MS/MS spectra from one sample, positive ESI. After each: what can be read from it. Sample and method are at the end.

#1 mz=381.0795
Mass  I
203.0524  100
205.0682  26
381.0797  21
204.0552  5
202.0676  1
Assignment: Tentative composition C15H18NaO10+. This scan alone may not settle the call. Confidence 0.77. tR 14 s.

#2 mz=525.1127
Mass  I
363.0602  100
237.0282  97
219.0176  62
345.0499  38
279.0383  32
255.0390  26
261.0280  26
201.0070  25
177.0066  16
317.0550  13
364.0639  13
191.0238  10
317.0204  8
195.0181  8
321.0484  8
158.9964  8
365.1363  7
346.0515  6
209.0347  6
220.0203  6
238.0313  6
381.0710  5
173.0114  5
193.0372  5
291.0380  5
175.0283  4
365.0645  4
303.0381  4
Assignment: Neutral losses: C6H10O5 to 363.0602, C6H12O6 to 345.0499, C12H20O10 to 201.0070. tR 39 s.

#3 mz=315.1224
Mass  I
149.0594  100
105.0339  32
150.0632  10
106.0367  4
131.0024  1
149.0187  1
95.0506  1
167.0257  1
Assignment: Likely Diethylene glycol dibenzoate, O=C(OCCOCCOC(=O)c1ccccc1)c1ccccc1 or a close isomer (C18H18O5, [M+H]+). Confidence 0.89. tR 58 s.
Chance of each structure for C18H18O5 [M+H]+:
  Diethylene glycol dibenzoate, O=C(OCCOCCOC(=O)c1ccccc1)c1ccccc1 (0.42)
  not listed (0.58)

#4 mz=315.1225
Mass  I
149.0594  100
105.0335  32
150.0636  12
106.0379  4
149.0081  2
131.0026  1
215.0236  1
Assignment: Likely Diethylene glycol dibenzoate, O=C(OCCOCCOC(=O)c1ccccc1)c1ccccc1 or a close isomer (C18H18O5, [M+H]+). Confidence 0.89. tR 89 s.
Chance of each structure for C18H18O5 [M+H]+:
  Diethylene glycol dibenzoate, O=C(OCCOCCOC(=O)c1ccccc1)c1ccccc1 (0.42)
  not listed (0.58)

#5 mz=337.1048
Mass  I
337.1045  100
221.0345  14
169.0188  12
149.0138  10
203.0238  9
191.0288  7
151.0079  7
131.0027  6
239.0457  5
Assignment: Tentative composition C18H18NaO5+. This ion alone may not settle the call. tR 97 s.

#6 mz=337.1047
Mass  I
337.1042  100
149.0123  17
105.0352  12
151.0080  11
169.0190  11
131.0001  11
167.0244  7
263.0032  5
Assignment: Composition C18H18NaO5+; not identified further. This ion alone may not settle the call. tR 130 s.

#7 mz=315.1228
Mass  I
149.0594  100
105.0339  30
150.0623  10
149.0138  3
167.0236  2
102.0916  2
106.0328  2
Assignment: Likely Diethylene glycol dibenzoate, O=C(OCCOCCOC(=O)c1ccccc1)c1ccccc1 or a close isomer (C18H18O5, [M+H]+). Confidence 0.89. tR 150 s.
Chance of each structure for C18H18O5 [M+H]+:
  Diethylene glycol dibenzoate, O=C(OCCOCCOC(=O)c1ccccc1)c1ccccc1 (0.42)
  not listed (0.58)

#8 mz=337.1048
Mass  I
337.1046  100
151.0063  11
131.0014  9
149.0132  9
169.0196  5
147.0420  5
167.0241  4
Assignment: Composition C18H18NaO5+; not identified further. This ion alone may not settle the call. tR 192 s.

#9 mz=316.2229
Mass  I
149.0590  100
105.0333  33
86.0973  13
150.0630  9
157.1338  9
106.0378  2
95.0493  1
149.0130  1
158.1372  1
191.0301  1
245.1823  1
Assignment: Likely formula C15H29N3O4 ([M+H]+, ion C15H30N3O4+). This scan alone may not settle the call. Confidence 0.87. tR 207 s.
Chance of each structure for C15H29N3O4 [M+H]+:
  Ala-Ile-Ile, CCC(C)C(NC(=O)C(NC(=O)C(C)N)C(C)CC)C(=O)O (0.06)
  Ala-Ile-Leu, CCC(C)C(NC(=O)C(C)N)C(=O)NC(CC(C)C)C(=O)O (0.05)
  Ala-Leu-Ile, CCC(C)C(NC(=O)C(CC(C)C)NC(=O)C(C)N)C(=O)O (0.04)
  Ala-Leu-Leu, CC(C)CC(NC(=O)C(CC(C)C)NC(=O)C(C)N)C(=O)O (0.03)
  not listed (0.82)

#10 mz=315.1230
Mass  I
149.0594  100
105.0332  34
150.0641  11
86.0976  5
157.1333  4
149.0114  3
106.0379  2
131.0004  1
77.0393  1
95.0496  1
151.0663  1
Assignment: Likely Diethylene glycol dibenzoate, O=C(OCCOCCOC(=O)c1ccccc1)c1ccccc1 or a close isomer (C18H18O5, [M+H]+). Confidence 0.89. tR 215 s.
Chance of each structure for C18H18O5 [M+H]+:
  Diethylene glycol dibenzoate, O=C(OCCOCCOC(=O)c1ccccc1)c1ccccc1 (0.42)
  not listed (0.58)

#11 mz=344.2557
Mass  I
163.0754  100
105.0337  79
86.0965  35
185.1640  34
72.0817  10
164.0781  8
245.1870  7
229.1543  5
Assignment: Tentative composition C17H34N3O4+. This scan alone may not settle the call. Confidence 0.80. tR 217 s.

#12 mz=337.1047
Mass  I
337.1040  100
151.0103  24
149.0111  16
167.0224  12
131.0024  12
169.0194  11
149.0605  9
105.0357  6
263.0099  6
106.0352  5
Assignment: Tentative composition C18H18NaO5+. This ion alone may not settle the call. tR 223 s.

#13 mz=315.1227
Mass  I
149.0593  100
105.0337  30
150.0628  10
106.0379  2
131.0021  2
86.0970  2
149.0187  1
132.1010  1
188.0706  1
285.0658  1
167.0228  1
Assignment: Likely Diethylene glycol dibenzoate, O=C(OCCOCCOC(=O)c1ccccc1)c1ccccc1 or a close isomer (C18H18O5, [M+H]+). Confidence 0.89. tR 247 s.
Chance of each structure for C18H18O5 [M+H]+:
  Diethylene glycol dibenzoate, O=C(OCCOCCOC(=O)c1ccccc1)c1ccccc1 (0.42)
  not listed (0.58)

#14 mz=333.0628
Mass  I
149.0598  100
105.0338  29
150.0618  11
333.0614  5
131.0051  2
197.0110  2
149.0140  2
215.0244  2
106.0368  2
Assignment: [M+Na]+ of C12H14N4O4S, probably Sulfadimethoxine, COc1cc(NS(=O)(=O)c2ccc(N)cc2)nc(OC)n1. Likely class: Benzene and substituted derivatives. This ion alone may not settle the call. Confidence 0.74. tR 261 s.

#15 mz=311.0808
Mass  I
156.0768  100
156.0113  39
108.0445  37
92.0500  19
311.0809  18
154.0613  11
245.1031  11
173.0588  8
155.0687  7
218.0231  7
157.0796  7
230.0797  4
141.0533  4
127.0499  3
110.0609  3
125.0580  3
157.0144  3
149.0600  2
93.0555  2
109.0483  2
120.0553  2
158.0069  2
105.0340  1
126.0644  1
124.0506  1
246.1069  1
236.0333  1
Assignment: [M+H]+ of C12H14N4O4S, probably Sulfadimethoxine, COc1cc(NS(=O)(=O)c2ccc(N)cc2)nc(OC)n1. Likely class: Benzene and substituted derivatives. Confidence 0.79. tR 263 s.
Chance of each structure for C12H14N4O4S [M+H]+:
  Sulfadimethoxine, COc1cc(NS(=O)(=O)c2ccc(N)cc2)nc(OC)n1 (0.79)
  sulphamoprine, COc1cc(OC)nc(NS(=O)(=O)c2ccc(N)cc2)n1 (0.09)
  Sulfadoxine, COc1ncnc(NS(=O)(=O)c2ccc(N)cc2)c1OC (0.05)
  not listed (0.07)

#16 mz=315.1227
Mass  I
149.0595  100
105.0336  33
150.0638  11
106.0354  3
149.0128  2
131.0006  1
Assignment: Likely Diethylene glycol dibenzoate, O=C(OCCOCCOC(=O)c1ccccc1)c1ccccc1 or a close isomer (C18H18O5, [M+H]+). Confidence 0.89. tR 276 s.
Chance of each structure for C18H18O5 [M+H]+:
  Diethylene glycol dibenzoate, O=C(OCCOCCOC(=O)c1ccccc1)c1ccccc1 (0.42)
  not listed (0.58)

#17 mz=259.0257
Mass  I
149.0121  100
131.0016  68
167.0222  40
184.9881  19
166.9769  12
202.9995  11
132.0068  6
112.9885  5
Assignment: Reads as metal adduct ion. Confidence 0.82. tR 276 s.

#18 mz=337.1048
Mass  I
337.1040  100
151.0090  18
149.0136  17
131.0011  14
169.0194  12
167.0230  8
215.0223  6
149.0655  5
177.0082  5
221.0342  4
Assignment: Composition C18H18NaO5+; not identified further. This ion alone may not settle the call. tR 287 s.

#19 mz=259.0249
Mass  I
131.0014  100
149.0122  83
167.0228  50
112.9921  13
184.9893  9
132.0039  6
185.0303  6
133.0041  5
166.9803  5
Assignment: Reads as metal adduct ion. Confidence 0.82. tR 309 s.

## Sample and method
Source given for the study: food metagenome
Instrument: maXis
Extract: ethanol-water
Material: beverage
Method: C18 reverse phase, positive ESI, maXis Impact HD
Study: GFOP - Food - Plate1-26;28
Repository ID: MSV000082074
